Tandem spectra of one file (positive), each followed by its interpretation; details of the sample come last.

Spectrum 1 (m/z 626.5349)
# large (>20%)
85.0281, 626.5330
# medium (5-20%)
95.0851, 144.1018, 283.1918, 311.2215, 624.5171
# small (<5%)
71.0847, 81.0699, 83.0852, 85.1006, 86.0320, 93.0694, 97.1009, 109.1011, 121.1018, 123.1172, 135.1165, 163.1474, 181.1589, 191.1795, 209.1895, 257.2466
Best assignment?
Ranked ion formulas (unconfirmed): C37H72NO6+, score 0.88. If C37H72NO6+: main product ions: 311.2215 C18H31O4+, 257.2466 C16H33O2+, 209.1895 C14H25O+, 163.1474 C12H19+, 109.1011 C8H13+, 97.1009 C7H13+, 95.0851 C7H11+, 85.0281 C4H5O2+. tR 20.5 min.

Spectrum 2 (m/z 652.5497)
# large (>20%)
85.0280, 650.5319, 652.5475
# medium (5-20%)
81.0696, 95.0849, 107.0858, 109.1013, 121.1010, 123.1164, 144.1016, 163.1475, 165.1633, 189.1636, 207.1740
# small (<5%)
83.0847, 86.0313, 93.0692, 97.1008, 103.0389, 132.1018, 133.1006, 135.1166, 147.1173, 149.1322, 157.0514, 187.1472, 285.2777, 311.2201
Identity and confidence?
C39H74NO6+; most likely C39H74NO6 as [M]+. No structure assigned. Confidence 0.81. tR 20.5 min.
Assigned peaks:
m/z 652.5475 C39H74NO6+ (precursor)
m/z 207.1740 C14H23O+
m/z 189.1636 C14H21+
m/z 165.1633 C12H21+
m/z 163.1475 C12H19+
m/z 149.1322 C11H17+
m/z 144.1016 C7H14NO2+
m/z 135.1166 C10H15+
m/z 123.1164 C9H15+
m/z 121.1010 C9H13+
m/z 109.1013 C8H13+
m/z 107.0858 C8H11+
m/z 97.1008 C7H13+
m/z 95.0849 C7H11+
m/z 85.0280 C4H5O2+
m/z 83.0847 C6H11+
m/z 81.0696 C6H9+

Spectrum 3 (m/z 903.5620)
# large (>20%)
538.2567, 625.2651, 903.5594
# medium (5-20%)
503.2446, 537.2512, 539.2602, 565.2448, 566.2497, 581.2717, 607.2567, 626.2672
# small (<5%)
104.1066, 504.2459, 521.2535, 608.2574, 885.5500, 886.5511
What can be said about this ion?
[M+H]+ of C55H74N4O7; a weak lead is C=Cc1c(C)c2cc3nc(c4c5nc(cc6[nH]c(cc1[nH]2)c(C)c6CC)C(C)=C5C(=O)OC4(O)C(=O)OC)C(CCC(=O)OCC=C(C)CCCC(C)CCCC(C)CCCC(C)C)C3C or something close to it. A better scan would help confirm this. Confidence 0.58. tR 20.5 min.
Assigned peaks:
m/z 903.5594 C55H75N4O7+ (precursor)
m/z 885.5500 C55H73N4O6+ (loss of H2O)
m/z 625.2651 C35H37N4O7+
m/z 607.2567 C37H37NO7+•
m/z 538.2567 C34H36NO5+
m/z 537.2512 C34H35NO5+•
m/z 104.1066 C5H14NO+
Structure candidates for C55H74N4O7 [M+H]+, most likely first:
C=Cc1c(C)c2cc3nc(c4c5nc(cc6[nH]c(cc1[nH]2)c(C)c6CC)C(C)=C5C(=O)OC4(O)C(=O)OC)C(CCC(=O)OCC=C(C)CCCC(C)CCCC(C)CCCC(C)C)C3C 0.58
none of these 0.42

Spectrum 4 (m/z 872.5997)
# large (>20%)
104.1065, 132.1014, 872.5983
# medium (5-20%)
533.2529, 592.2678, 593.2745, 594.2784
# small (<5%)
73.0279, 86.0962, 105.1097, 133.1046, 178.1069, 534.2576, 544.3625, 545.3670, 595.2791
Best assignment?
Ion formula probably C54H82NO8+. tR 20.5 min.
Assigned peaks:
m/z 872.5983 C54H82NO8+ (precursor)
m/z 533.2529 C32H37O7+
m/z 178.1069 C7H16NO4+
m/z 132.1014 C6H14NO2+
m/z 104.1065 C5H14NO+

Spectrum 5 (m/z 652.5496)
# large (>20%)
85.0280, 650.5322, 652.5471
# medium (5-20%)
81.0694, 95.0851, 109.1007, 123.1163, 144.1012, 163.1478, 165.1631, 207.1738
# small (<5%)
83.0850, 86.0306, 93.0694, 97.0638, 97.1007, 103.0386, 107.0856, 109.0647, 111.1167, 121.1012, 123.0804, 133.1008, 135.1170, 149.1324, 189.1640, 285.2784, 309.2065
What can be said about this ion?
C39H74NO6+; most likely C39H74NO6 as [M]+. No structure assigned. A better scan would help confirm this. Confidence 0.75. tR 20.6 min.
Assigned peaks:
m/z 652.5471 C39H74NO6+ (precursor)
m/z 285.2784 C18H37O2+
m/z 207.1738 C14H23O+
m/z 189.1640 C14H21+
m/z 165.1631 C12H21+
m/z 163.1478 C12H19+
m/z 149.1324 C11H17+
m/z 144.1012 C7H14NO2+
m/z 133.1008 C10H13+
m/z 123.1163 C9H15+
m/z 123.0804 C8H11O+
m/z 121.1012 C9H13+
m/z 111.1167 C8H15+
m/z 109.1007 C8H13+
m/z 107.0856 C8H11+
m/z 103.0386 C4H7O3+
m/z 97.1007 C7H13+
m/z 95.0851 C7H11+
m/z 93.0694 C7H9+
m/z 85.0280 C4H5O2+
m/z 83.0850 C6H11+
m/z 81.0694 C6H9+

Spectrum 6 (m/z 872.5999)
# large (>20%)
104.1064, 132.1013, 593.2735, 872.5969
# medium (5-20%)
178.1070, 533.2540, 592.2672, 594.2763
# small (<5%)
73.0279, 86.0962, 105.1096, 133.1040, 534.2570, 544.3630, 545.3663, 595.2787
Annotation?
Ion formula probably C54H82NO8+. tR 20.6 min.
Assigned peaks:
m/z 872.5969 C54H82NO8+ (precursor)
m/z 533.2540 C32H37O7+
m/z 178.1070 C7H16NO4+
m/z 132.1013 C6H14NO2+
m/z 104.1064 C5H14NO+

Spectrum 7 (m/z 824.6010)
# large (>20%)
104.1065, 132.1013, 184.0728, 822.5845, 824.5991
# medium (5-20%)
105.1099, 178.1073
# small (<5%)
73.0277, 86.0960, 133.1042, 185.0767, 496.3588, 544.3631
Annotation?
Ion formula probably C50H82NO8+. tR 20.6 min.
Assigned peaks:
m/z 824.5991 C50H82NO8+ (precursor)
m/z 178.1073 C7H16NO4+
m/z 132.1013 C6H14NO2+
m/z 104.1065 C5H14NO+
m/z 86.0960 C5H12N+

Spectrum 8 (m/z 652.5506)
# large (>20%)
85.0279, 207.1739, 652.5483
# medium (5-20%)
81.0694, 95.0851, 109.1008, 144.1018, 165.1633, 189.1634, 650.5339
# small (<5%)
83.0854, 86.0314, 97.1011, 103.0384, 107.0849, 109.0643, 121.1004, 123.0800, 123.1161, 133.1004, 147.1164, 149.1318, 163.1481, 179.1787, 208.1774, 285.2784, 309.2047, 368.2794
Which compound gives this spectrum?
C39H74NO6+; most likely C39H74NO6 as [M]+. No structure assigned. A better scan would help confirm this. Confidence 0.75. tR 20.6 min.
Assigned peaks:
m/z 652.5483 C39H74NO6+ (precursor)
m/z 368.2794 C21H38NO4+
m/z 309.2047 C18H29O4+
m/z 285.2784 C18H37O2+
m/z 207.1739 C14H23O+
m/z 189.1634 C14H21+
m/z 179.1787 C13H23+
m/z 165.1633 C12H21+
m/z 163.1481 C12H19+
m/z 149.1318 C11H17+
m/z 147.1164 C11H15+
m/z 144.1018 C7H14NO2+
m/z 133.1004 C10H13+
m/z 123.1161 C9H15+
m/z 123.0800 C8H11O+
m/z 121.1004 C9H13+
m/z 109.1008 C8H13+
m/z 109.0643 C7H9O+
m/z 107.0849 C8H11+
m/z 103.0384 C4H7O3+
m/z 97.1011 C7H13+
m/z 95.0851 C7H11+
m/z 85.0279 C4H5O2+
m/z 83.0854 C6H11+
m/z 81.0694 C6H9+

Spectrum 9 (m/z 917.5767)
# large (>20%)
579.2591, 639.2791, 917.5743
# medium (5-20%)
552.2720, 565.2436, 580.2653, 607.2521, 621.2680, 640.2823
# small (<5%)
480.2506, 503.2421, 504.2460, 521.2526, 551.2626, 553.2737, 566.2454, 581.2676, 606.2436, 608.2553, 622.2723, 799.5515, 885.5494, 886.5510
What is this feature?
[M+H]+ of C56H76N4O7; a weak lead is C=Cc1c(C)c2cc3nc(c4c5nc(cc6[nH]c(cc1[nH]2)c(C)c6CC)C(C)=C5C(=O)OC4(OC)C(=O)OC)C(CCC(=O)OCC=C(C)CCCC(C)CCCC(C)CCCC(C)C)C3C or something close to it. A better scan would help confirm this. Confidence 0.60. tR 20.6 min.
Assigned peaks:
m/z 917.5743 C56H77N4O7+ (precursor)
m/z 885.5494 C55H73N4O6+ (loss of CH4O)
m/z 639.2791 C36H39N4O7+
m/z 621.2680 C36H37N4O6+
m/z 607.2521 C35H35N4O6+
m/z 606.2436 C35H34N4O6+•
m/z 580.2653 C34H36N4O5+•
m/z 579.2591 C34H35N4O5+
m/z 565.2436 C33H33N4O5+
m/z 552.2720 C35H38NO5+
m/z 551.2626 C33H35N4O4+
Structure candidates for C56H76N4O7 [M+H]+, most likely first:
C=Cc1c(C)c2cc3nc(c4c5nc(cc6[nH]c(cc1[nH]2)c(C)c6CC)C(C)=C5C(=O)OC4(OC)C(=O)OC)C(CCC(=O)OCC=C(C)CCCC(C)CCCC(C)CCCC(C)C)C3C 0.60
none of these 0.40

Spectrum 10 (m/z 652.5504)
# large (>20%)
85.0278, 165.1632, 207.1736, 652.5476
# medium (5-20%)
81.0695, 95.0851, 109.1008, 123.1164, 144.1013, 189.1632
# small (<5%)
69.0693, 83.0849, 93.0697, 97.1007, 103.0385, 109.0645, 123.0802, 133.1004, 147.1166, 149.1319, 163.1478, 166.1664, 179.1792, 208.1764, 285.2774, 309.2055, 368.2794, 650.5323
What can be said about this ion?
C39H74NO6+; most likely C39H74NO6 as [M]+. No structure assigned. A better scan would help confirm this. Confidence 0.75. tR 20.6 min.
Assigned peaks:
m/z 652.5476 C39H74NO6+ (precursor)
m/z 368.2794 C21H38NO4+
m/z 309.2055 C18H29O4+
m/z 285.2774 C18H37O2+
m/z 207.1736 C14H23O+
m/z 189.1632 C14H21+
m/z 179.1792 C13H23+
m/z 165.1632 C12H21+
m/z 163.1478 C12H19+
m/z 149.1319 C11H17+
m/z 147.1166 C11H15+
m/z 144.1013 C7H14NO2+
m/z 133.1004 C10H13+
m/z 123.1164 C9H15+
m/z 123.0802 C8H11O+
m/z 109.1008 C8H13+
m/z 109.0645 C7H9O+
m/z 103.0385 C4H7O3+
m/z 97.1007 C7H13+
m/z 95.0851 C7H11+
m/z 93.0697 C7H9+
m/z 85.0278 C4H5O2+
m/z 83.0849 C6H11+
m/z 81.0695 C6H9+
m/z 69.0693 C5H9+

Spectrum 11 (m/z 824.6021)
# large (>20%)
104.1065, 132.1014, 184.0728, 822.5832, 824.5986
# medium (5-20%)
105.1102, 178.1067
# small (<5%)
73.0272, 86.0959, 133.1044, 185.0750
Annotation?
Ion formula probably C50H82NO8+. tR 20.6 min.
Assigned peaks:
m/z 824.5986 C50H82NO8+ (precursor)
m/z 178.1067 C7H16NO4+
m/z 132.1014 C6H14NO2+
m/z 104.1065 C5H14NO+
m/z 86.0959 C5H12N+

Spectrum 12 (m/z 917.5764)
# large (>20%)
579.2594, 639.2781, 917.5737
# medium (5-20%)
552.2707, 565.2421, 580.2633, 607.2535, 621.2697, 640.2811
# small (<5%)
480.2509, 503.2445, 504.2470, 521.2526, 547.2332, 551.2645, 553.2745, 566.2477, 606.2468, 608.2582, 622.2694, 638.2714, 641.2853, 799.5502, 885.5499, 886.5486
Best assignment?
C56H77N4O7+; most likely C56H76N4O7 as [M+H]+. No structure assigned. A better scan would help confirm this. Confidence 0.74. tR 20.6 min.
Assigned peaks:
m/z 917.5737 C56H77N4O7+ (precursor)
m/z 885.5499 C55H73N4O6+ (loss of CH4O)
m/z 639.2781 C36H39N4O7+
m/z 621.2697 C36H37N4O6+
m/z 607.2535 C35H35N4O6+
m/z 606.2468 C37H36NO7+
m/z 579.2594 C34H35N4O5+
m/z 565.2421 C33H33N4O5+
m/z 552.2707 C30H38N3O7+
m/z 551.2645 C33H35N4O4+
m/z 547.2332 C33H31N4O4+
Structure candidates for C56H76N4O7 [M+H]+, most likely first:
C=Cc1c(C)c2cc3nc(c4c5nc(cc6[nH]c(cc1[nH]2)c(C)c6CC)C(C)=C5C(=O)OC4(OC)C(=O)OC)C(CCC(=O)OCC=C(C)CCCC(C)CCCC(C)CCCC(C)C)C3C 0.29
C=Cc1c2[nH]c(c1C)C=C1N=C(C(=C(O)C(=O)OC)C3=NC(=CC4=NC(=C2)C(C)=C4CC)C(C)=C3C(=O)OC)C(CCC(=O)OCC=C(C)CCCC(C)CCCC(C)CCCC(C)C)C1C 0.20
none of these 0.51

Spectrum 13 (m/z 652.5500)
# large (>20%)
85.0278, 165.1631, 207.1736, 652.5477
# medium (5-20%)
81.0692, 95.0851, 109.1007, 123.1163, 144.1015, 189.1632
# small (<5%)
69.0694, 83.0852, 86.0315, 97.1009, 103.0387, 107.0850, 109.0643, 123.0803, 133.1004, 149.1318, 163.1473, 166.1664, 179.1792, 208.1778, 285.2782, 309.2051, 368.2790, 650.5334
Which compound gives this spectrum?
C39H74NO6+; most likely C39H74NO6 as [M]+. No structure assigned. A better scan would help confirm this. Confidence 0.75. tR 20.6 min.
Assigned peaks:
m/z 652.5477 C39H74NO6+ (precursor)
m/z 368.2790 C21H38NO4+
m/z 309.2051 C18H29O4+
m/z 285.2782 C18H37O2+
m/z 207.1736 C14H23O+
m/z 189.1632 C14H21+
m/z 179.1792 C13H23+
m/z 165.1631 C12H21+
m/z 163.1473 C12H19+
m/z 149.1318 C11H17+
m/z 144.1015 C7H14NO2+
m/z 133.1004 C10H13+
m/z 123.1163 C9H15+
m/z 123.0803 C8H11O+
m/z 109.1007 C8H13+
m/z 109.0643 C7H9O+
m/z 107.0850 C8H11+
m/z 103.0387 C4H7O3+
m/z 97.1009 C7H13+
m/z 95.0851 C7H11+
m/z 85.0278 C4H5O2+
m/z 83.0852 C6H11+
m/z 81.0692 C6H9+
m/z 69.0694 C5H9+

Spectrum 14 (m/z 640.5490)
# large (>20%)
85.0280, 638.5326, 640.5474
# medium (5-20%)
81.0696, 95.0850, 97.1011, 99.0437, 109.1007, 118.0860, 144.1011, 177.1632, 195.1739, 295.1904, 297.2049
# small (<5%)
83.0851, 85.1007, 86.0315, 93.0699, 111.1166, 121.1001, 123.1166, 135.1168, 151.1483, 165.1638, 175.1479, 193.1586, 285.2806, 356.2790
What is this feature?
Ranked ion formulas (unconfirmed): C38H74NO6+, score 0.86. If C38H74NO6+: assigned ions: 297.2049 C17H29O4+, 295.1904 C17H27O4+, 195.1739 C13H23O+, 193.1586 C13H21O+, 177.1632 C13H21+, 165.1638 C12H21+, 151.1483 C11H19+, 121.1001 C9H13+, 111.1166 C8H15+, 109.1007 C8H13+, 99.0437 C5H7O2+, 97.1011 C7H13+, 95.0850 C7H11+, 85.1007 C6H13+, 85.0280 C4H5O2+, 83.0851 C6H11+, 81.0696 C6H9+. tR 20.6 min.

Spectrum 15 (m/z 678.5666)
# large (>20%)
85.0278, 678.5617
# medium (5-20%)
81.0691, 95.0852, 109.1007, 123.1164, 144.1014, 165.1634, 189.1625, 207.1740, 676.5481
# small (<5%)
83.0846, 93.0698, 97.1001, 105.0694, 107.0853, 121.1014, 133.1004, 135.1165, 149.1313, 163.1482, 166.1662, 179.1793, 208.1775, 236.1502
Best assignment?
Ranked ion formulas (unconfirmed): C41H76NO6+, score 0.82. If C41H76NO6+: main product ions: 207.1740 C14H23O+, 189.1625 C14H21+, 179.1793 C13H23+, 165.1634 C12H21+, 163.1482 C12H19+, 149.1313 C11H17+, 135.1165 C10H15+, 133.1004 C10H13+, 123.1164 C9H15+, 121.1014 C9H13+, 109.1007 C8H13+, 107.0853 C8H11+, 105.0694 C8H9+, 97.1001 C7H13+, 95.0852 C7H11+, 93.0698 C7H9+, 85.0278 C4H5O2+, 83.0846 C6H11+, 81.0691 C6H9+. tR 20.6 min.

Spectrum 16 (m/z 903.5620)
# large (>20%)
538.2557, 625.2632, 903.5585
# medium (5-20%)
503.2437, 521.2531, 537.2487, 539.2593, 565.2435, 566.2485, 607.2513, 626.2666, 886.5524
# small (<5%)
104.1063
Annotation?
[M+H]+ of C55H74N4O7; a weak lead is C=Cc1c(C)c2cc3nc(c4c5nc(cc6[nH]c(cc1[nH]2)c(C)c6CC)C(C)=C5C(=O)OC4(O)C(=O)OC)C(CCC(=O)OCC=C(C)CCCC(C)CCCC(C)CCCC(C)C)C3C or something close to it. Likely class: Tetrapyrroles and derivatives. Confidence 0.53. tR 20.6 min.
Assigned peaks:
m/z 903.5585 C55H75N4O7+ (precursor)
m/z 625.2632 C35H37N4O7+
m/z 607.2513 C35H35N4O6+
m/z 565.2435 C33H33N4O5+
m/z 537.2487 C32H33N4O4+
m/z 104.1063 C5H14NO+
Structure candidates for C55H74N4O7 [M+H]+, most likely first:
C=Cc1c(C)c2cc3nc(c4c5nc(cc6[nH]c(cc1[nH]2)c(C)c6CC)C(C)=C5C(=O)OC4(O)C(=O)OC)C(CCC(=O)OCC=C(C)CCCC(C)CCCC(C)CCCC(C)C)C3C 0.53
CCC1=C(C)C2=NC1=CC1=C(C)C3=C(O)C(O)(C(=O)OC)C(=C4NC(=CC5=NC(=C2)C(C(C)=O)=C5C)C(C)C4CCC(=O)OCC=C(C)CCCC(C)CCCC(C)CCCC(C)C)C3=N1 0.03
none of these 0.44

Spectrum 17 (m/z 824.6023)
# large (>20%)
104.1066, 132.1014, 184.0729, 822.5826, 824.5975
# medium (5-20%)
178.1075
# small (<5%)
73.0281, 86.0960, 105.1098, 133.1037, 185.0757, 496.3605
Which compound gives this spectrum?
Fragments with one fitting formula: 132.1014 C6H14NO2+, 104.1066 C5H14NO+. Possible markers: 104.1066 (choline). tR 20.6 min.

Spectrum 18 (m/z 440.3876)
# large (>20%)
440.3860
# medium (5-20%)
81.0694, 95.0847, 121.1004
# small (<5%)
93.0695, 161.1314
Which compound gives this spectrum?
Ion formula probably C30H50NO+. A better scan would help confirm this. Confidence 0.87. tR 20.6 min.
Assigned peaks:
m/z 440.3860 C30H50NO+ (precursor)
m/z 161.1314 C12H17+
m/z 121.1004 C9H13+
m/z 95.0847 C7H11+
m/z 93.0695 C7H9+
m/z 81.0694 C6H9+

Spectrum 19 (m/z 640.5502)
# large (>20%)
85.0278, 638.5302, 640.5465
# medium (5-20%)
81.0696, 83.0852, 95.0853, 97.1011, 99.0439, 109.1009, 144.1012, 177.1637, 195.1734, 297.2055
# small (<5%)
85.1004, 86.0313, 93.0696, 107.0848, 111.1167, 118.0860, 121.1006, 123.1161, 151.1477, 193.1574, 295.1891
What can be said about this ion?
Fragments with one fitting formula: 109.1009 C8H13+, 99.0439 C5H7O2+, 97.1011 C7H13+, 95.0853 C7H11+, 85.0278 C4H5O2+, 83.0852 C6H11+, 81.0696 C6H9+. tR 20.6 min.

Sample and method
Organism: Orbicella faveolata
MS platform: impact II
Preparation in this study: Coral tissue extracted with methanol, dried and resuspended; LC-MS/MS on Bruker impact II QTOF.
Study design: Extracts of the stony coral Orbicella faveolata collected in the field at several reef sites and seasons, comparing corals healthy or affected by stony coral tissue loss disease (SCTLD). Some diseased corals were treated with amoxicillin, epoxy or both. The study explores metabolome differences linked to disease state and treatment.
Time: Winter
Material: coral tissue extract
Title: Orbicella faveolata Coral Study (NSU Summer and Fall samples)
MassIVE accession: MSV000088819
